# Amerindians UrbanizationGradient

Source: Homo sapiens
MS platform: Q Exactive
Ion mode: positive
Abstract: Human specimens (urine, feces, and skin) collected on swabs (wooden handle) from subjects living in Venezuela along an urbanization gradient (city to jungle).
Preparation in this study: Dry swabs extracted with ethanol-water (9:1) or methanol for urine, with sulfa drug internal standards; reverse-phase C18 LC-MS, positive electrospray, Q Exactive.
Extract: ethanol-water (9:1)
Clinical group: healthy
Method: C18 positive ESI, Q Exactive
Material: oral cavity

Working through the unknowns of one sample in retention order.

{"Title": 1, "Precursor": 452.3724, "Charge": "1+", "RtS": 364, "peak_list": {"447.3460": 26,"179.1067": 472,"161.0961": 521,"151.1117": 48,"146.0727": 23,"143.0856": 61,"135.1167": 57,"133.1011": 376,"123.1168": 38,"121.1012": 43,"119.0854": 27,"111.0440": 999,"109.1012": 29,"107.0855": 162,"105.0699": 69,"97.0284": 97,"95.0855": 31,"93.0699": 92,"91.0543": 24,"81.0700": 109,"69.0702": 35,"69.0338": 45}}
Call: Best ion formula, uncertain: C27H50NO4+. (p = 0.59).
Peaks: 179.1067 C11H15O2+; 161.0961 C11H13O+; 151.1117 C10H15O+; 143.0856 C11H11+; 135.1167 C10H15+; 111.0440 C6H7O2+; 107.0855 C8H11+; 105.0699 C8H9+; 97.0284 C5H5O2+; 93.0699 C7H9+; 81.0700 C6H9+; 69.0338 C4H5O+

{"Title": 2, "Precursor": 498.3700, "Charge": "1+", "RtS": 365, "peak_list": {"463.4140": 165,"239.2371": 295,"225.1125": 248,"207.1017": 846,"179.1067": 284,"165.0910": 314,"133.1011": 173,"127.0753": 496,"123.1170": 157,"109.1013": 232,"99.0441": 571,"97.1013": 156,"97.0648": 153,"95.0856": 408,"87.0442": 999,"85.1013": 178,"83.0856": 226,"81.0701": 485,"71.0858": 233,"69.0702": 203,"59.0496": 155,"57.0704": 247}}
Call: Low-mass fragments fit 123.1170 C9H15+, 109.1013 C8H13+, 97.1013 C7H13+, 95.0856 C7H11+, 87.0442 C4H7O2+, 85.1013 C6H13+, 83.0856 C6H11+, 81.0701 C6H9+, 71.0858 C5H11+, 69.0702 C5H9+, 59.0496 C3H7O+, 57.0704 C4H9+. Candidate ion formulas, none certain: C28H53NO4P+ (score 0.19, explains 96%).

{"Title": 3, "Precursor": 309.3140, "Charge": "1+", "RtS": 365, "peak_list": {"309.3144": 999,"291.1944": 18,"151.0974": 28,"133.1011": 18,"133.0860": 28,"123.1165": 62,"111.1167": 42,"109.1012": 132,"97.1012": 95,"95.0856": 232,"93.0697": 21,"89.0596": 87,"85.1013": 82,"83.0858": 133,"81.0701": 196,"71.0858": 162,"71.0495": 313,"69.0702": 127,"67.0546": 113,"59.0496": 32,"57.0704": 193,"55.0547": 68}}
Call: Tentatively the lipid FOH 21:2 (C21H40O, [M+H]+). (p = 0.52).
Peaks: 309.3144 C21H41O+ (precursor); 123.1165 C9H15+ loss of C12H26O; 111.1167 C8H15+ loss of C13H26O; 109.1012 C8H13+; 97.1012 C7H13+; 95.0856 C7H11+; 93.0697 C7H9+; 85.1013 C6H13+; 83.0858 C6H11+; 81.0701 C6H9+; 71.0858 C5H11+; 71.0495 C4H7O+; 69.0702 C5H9+; 67.0546 C5H7+; 59.0496 C3H7O+; 57.0704 C4H9+; 55.0547 C4H7+

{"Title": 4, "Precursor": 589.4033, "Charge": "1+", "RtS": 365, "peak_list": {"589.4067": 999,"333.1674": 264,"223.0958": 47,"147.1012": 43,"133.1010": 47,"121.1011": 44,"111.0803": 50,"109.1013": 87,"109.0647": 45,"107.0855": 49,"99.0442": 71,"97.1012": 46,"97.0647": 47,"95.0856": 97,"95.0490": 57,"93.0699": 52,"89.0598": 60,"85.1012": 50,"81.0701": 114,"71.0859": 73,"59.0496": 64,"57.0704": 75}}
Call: Best ion formula, uncertain: C33H58NaO7+. This scan alone may not settle the call. (p = 0.58).
Peaks: 589.4067 C33H58NaO7+ (precursor); 333.1674 C17H26NaO5+; 223.0958 C12H15O4+; 147.1012 C7H15O3+; 111.0803 C7H11O+; 109.1013 C8H13+; 109.0647 C7H9O+; 107.0855 C8H11+; 99.0442 C5H7O2+; 97.1012 C7H13+; 97.0647 C6H9O+; 95.0856 C7H11+; 95.0490 C6H7O+; 93.0699 C7H9+; 85.1012 C6H13+; 81.0701 C6H9+; 71.0859 C5H11+; 59.0496 C3H7O+; 57.0704 C4H9+

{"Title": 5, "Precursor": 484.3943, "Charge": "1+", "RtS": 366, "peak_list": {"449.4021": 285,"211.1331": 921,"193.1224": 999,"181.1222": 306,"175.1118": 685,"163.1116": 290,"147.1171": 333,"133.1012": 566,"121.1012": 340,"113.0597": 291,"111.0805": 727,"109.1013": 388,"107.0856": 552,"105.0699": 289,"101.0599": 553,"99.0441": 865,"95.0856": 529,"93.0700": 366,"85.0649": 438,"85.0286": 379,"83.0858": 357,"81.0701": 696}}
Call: Best ion formula, uncertain: C26H55NNaO5+. This ion alone may not settle the call. (p = 0.58).
Peaks: 211.1331 C12H19O3+; 193.1224 C12H17O2+; 181.1222 C11H17O2+; 175.1118 C12H15O+; 163.1116 C11H15O+; 147.1171 C11H15+; 113.0597 C6H9O2+; 111.0805 C7H11O+; 109.1013 C8H13+; 107.0856 C8H11+; 105.0699 C8H9+; 101.0599 C5H9O2+; 99.0441 C5H7O2+; 95.0856 C7H11+; 93.0700 C7H9+; 85.0649 C5H9O+; 85.0286 C4H5O2+; 83.0858 C6H11+; 81.0701 C6H9+

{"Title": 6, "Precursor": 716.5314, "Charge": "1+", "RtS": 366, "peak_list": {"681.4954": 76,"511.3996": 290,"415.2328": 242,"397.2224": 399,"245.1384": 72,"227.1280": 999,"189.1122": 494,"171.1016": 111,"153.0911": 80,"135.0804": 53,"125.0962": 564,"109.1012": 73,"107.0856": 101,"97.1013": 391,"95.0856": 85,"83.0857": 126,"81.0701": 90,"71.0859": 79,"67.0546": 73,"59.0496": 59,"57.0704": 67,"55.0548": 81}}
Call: Best ion formula, uncertain: C39H74NO10+.
Peaks: 681.4954 C39H69O9+ loss of H2O + NH3; 511.3996 C30H55O6+; 415.2328 C21H35O8+; 245.1384 C12H21O5+; 227.1280 C12H19O4+; 189.1122 C9H17O4+; 171.1016 C9H15O3+; 153.0911 C9H13O2+; 109.1012 C8H13+; 107.0856 C8H11+; 97.1013 C7H13+; 95.0856 C7H11+; 83.0857 C6H11+; 81.0701 C6H9+; 71.0859 C5H11+; 67.0546 C5H7+; 59.0496 C3H7O+; 57.0704 C4H9+; 55.0548 C4H7+

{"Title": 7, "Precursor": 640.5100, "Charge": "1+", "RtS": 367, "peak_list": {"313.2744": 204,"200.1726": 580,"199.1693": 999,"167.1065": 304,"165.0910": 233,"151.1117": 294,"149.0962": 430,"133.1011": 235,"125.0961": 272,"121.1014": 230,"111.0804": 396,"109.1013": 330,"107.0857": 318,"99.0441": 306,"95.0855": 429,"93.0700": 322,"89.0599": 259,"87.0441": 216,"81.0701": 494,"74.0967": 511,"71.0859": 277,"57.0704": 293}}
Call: Low-mass fragments fit 109.1013 C8H13+, 107.0857 C8H11+, 95.0855 C7H11+, 93.0700 C7H9+, 89.0599 C4H9O2+, 87.0441 C4H7O2+, 81.0701 C6H9+, 74.0967 C4H12N+, 71.0859 C5H11+, 57.0704 C4H9+.

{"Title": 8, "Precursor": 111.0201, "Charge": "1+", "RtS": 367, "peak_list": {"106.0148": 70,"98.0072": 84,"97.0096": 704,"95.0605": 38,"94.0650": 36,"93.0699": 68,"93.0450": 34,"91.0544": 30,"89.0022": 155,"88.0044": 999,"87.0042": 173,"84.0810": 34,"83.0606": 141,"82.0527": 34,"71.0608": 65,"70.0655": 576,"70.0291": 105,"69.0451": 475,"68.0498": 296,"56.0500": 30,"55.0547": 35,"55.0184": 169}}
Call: Low-mass fragments fit 55.0184 C3H3O+.

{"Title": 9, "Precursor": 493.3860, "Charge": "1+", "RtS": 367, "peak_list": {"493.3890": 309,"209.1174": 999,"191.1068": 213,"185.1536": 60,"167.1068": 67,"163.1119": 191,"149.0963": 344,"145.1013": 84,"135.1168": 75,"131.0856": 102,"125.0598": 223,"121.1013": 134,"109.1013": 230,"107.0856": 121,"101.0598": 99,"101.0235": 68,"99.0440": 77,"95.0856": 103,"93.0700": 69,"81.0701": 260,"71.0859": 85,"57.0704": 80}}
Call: Low-mass fragments fit 145.1013 C11H13+, 135.1168 C10H15+, 131.0856 C10H11+, 109.1013 C8H13+, 107.0856 C8H11+, 101.0235 C4H5O3+, 95.0856 C7H11+, 93.0700 C7H9+, 81.0701 C6H9+, 71.0859 C5H11+, 57.0704 C4H9+. Candidate ion formulas, none certain: C30H53O5+ (score 0.43, explains 100%); C25H53N2O7+ (score 0.14, explains 100%).

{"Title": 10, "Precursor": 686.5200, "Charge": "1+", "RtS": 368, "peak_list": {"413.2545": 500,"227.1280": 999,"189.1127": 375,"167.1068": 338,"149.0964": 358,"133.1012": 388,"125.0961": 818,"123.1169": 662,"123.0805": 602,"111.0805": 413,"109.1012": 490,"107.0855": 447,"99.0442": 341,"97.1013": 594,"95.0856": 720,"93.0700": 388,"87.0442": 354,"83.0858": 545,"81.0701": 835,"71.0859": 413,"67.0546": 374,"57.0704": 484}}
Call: Best ion formula, uncertain: C38H72NO9+.
Peaks: 413.2545 C22H37O7+; 227.1280 C12H19O4+; 189.1127 C9H17O4+; 167.1068 C10H15O2+; 123.1169 C9H15+; 111.0805 C7H11O+; 109.1012 C8H13+; 107.0855 C8H11+; 99.0442 C5H7O2+; 97.1013 C7H13+; 95.0856 C7H11+; 93.0700 C7H9+; 87.0442 C4H7O2+; 83.0858 C6H11+; 81.0701 C6H9+; 71.0859 C5H11+; 67.0546 C5H7+; 57.0704 C4H9+

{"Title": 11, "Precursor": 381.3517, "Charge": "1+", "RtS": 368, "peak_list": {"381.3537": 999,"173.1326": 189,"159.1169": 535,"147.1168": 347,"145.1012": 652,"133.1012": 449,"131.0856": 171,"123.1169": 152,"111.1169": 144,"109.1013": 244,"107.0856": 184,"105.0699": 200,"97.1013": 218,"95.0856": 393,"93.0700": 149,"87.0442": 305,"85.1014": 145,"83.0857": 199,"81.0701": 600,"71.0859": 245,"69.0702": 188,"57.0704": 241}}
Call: Likely formula C28H48O2 ([M+H-2H2O]+, ion C28H45+). Class: Steroids and steroid derivatives. (p = 0.83).
Peaks: 381.3537 C28H45+ (precursor); 173.1326 C13H17+; 159.1169 C12H15+; 147.1168 C11H15+; 145.1012 C11H13+; 131.0856 C10H11+; 123.1169 C9H15+; 111.1169 C8H15+; 109.1013 C8H13+; 107.0856 C8H11+; 105.0699 C8H9+; 97.1013 C7H13+; 95.0856 C7H11+; 93.0700 C7H9+; 85.1014 C6H13+; 83.0857 C6H11+; 81.0701 C6H9+; 71.0859 C5H11+; 69.0702 C5H9+; 57.0704 C4H9+

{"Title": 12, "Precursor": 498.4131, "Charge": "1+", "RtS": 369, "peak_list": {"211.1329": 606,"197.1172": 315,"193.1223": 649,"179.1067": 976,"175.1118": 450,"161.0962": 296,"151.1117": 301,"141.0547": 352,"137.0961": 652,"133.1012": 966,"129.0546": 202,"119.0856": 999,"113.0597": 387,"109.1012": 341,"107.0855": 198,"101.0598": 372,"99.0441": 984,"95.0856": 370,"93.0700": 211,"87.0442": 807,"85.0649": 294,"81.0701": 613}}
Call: Candidate ion formulas, none certain: C29H56NO5+ (score 0.51, explains 100%). Assuming C29H56NO5+: peaks explained: 211.1329 C12H19O3+, 197.1172 C11H17O3+, 193.1223 C12H17O2+, 179.1067 C11H15O2+, 175.1118 C12H15O+, 161.0962 C11H13O+, 151.1117 C10H15O+, 141.0547 C7H9O3+, 137.0961 C9H13O+, 129.0546 C6H9O3+, 119.0856 C9H11+, 113.0597 C6H9O2+, 109.1012 C8H13+, 107.0855 C8H11+, 101.0598 C5H9O2+, 99.0441 C5H7O2+, 95.0856 C7H11+, 93.0700 C7H9+, 87.0442 C4H7O2+, 85.0649 C5H9O+, 81.0701 C6H9+.

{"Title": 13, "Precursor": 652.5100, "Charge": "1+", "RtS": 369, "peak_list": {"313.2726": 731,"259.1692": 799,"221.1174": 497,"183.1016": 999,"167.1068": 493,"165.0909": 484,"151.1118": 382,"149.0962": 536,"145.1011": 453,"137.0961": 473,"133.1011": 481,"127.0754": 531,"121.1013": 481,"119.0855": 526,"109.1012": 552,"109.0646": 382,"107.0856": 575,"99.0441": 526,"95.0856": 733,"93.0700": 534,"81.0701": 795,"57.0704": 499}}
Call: Low-mass fragments fit 145.1011 C11H13+, 119.0855 C9H11+, 109.1012 C8H13+, 107.0856 C8H11+, 95.0856 C7H11+, 93.0700 C7H9+, 81.0701 C6H9+, 57.0704 C4H9+.

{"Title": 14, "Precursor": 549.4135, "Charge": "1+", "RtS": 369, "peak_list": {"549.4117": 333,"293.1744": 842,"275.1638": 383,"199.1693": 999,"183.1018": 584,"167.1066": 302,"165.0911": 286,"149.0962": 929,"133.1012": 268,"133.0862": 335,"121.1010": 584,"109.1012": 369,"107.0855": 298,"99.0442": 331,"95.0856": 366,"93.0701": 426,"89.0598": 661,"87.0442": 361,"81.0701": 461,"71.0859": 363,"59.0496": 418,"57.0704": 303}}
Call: Best ion formula, uncertain: C33H57O6+. This scan alone may not settle the call. (p = 0.77).
Peaks: 549.4117 C33H57O6+ (precursor); 293.1744 C17H25O4+; 275.1638 C17H23O3+; 199.1693 C12H23O2+; 183.1018 C10H15O3+; 167.1066 C10H15O2+; 165.0911 C10H13O2+; 109.1012 C8H13+; 107.0855 C8H11+; 99.0442 C5H7O2+; 95.0856 C7H11+; 93.0701 C7H9+; 87.0442 C4H7O2+; 81.0701 C6H9+; 71.0859 C5H11+; 59.0496 C3H7O+; 57.0704 C4H9+

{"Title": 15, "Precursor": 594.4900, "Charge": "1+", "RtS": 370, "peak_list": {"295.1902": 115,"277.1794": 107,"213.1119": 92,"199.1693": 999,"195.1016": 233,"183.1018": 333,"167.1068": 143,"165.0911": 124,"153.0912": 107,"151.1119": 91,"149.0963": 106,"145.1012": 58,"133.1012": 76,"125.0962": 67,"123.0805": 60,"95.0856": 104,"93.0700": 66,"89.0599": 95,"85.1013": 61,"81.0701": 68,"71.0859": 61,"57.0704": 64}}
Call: Low-mass fragments fit 151.1119 C10H15O+, 145.1012 C11H13+, 95.0856 C7H11+, 93.0700 C7H9+, 89.0599 C4H9O2+, 85.1013 C6H13+, 81.0701 C6H9+, 71.0859 C5H11+, 57.0704 C4H9+. Candidate ion formulas, none certain: C39H64NO3+ (score 0.21, explains 91%).
